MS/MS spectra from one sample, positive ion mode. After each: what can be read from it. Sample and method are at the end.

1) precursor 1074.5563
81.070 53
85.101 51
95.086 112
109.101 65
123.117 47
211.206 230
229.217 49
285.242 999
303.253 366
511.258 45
Likely the lipid SQMG 14:0 (C23H44O11S, [2M+NH4]+). Another ion of the same compound would help confirm this. tR 9.6 min.
Peaks: 511.258 C23H43O10S+; 303.253 C17H35O4+; 285.242 C17H33O3+; 229.217 C14H29O2+; 211.206 C14H27O+; 123.117 C9H15+; 109.101 C8H13+; 95.086 C7H11+; 85.101 C6H13+; 81.070 C6H9+

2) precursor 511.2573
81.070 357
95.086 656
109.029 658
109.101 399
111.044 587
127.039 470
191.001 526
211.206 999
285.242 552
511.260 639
Likely the lipid SQMG 14:0 (C23H44O11S, [M+H-H2O]+). A better scan would help confirm this. tR 9.6 min.
Peaks: 511.260 C23H43O10S+ precursor; 285.242 C17H33O3+; 211.206 C14H27O+; 191.001 C6H7O5S+; 127.039 C6H7O3+; 111.044 C6H7O2+; 109.101 C8H13+; 109.029 C6H5O2+; 95.086 C7H11+; 81.070 C6H9+

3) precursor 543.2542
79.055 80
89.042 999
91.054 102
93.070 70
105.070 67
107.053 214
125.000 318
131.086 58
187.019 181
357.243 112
Low-mass fragments fit 131.086 C10H11+, 105.070 C8H9+, 93.070 C7H9+, 91.054 C7H7+, 79.055 C6H7+. Formula candidates: C27H44O7PS+, score 0.09. tR 9.6 min.

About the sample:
Organism: Pseudo-nitzschia delicatissima
Instrument: Q-Exactive
Extract: unfiltered
Material: culture dissolved organic matter
Data set: Pseudonitzschia Metabolomes
